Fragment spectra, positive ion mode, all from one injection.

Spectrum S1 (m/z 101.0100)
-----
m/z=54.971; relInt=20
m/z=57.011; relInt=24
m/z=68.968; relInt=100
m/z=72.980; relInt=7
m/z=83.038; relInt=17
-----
Reads as inorganic or metal-containing ion. A better scan would help confirm this. (p = 0.78). RT 1.5 min.

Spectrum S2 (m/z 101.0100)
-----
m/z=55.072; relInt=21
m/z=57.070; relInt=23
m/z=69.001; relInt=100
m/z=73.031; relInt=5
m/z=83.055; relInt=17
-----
Reads as inorganic or metal-containing ion. A better scan would help confirm this. (p = 0.78). RT 1.5 min.

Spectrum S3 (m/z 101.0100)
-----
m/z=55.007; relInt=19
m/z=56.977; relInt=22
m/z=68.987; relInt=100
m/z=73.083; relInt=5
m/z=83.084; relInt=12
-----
Reads as inorganic or metal-containing ion. A better scan would help confirm this. (p = 0.78). RT 1.5 min.

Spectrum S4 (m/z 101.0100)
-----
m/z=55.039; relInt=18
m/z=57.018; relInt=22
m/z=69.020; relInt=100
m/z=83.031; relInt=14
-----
Reads as inorganic or metal-containing ion. A better scan would help confirm this. (p = 0.68). RT 1.5 min.

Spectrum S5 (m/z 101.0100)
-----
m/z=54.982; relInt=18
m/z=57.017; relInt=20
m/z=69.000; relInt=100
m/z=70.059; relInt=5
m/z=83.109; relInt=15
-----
Reads as inorganic or metal-containing ion. A better scan would help confirm this. (p = 0.78). RT 1.5 min.

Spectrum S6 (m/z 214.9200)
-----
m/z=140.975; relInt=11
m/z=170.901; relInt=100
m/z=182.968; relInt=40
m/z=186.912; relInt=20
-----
Reads as inorganic or metal-containing ion. (p = 0.80). RT 1.6 min.

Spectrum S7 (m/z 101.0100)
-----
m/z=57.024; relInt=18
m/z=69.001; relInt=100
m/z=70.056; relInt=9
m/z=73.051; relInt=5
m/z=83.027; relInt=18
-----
Reads as inorganic or metal-containing ion. A better scan would help confirm this. (p = 0.78). RT 1.6 min.

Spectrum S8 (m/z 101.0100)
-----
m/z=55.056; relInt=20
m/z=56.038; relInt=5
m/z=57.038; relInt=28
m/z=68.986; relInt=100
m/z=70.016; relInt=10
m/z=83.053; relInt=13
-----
Reads as inorganic or metal-containing ion. A better scan would help confirm this. (p = 0.78). RT 1.6 min.

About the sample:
Organism or sample type: Homo sapiens
Instrument: LTQ Orbitrap Velos (Thermo Scientific)
Material: maternal plasma
Title: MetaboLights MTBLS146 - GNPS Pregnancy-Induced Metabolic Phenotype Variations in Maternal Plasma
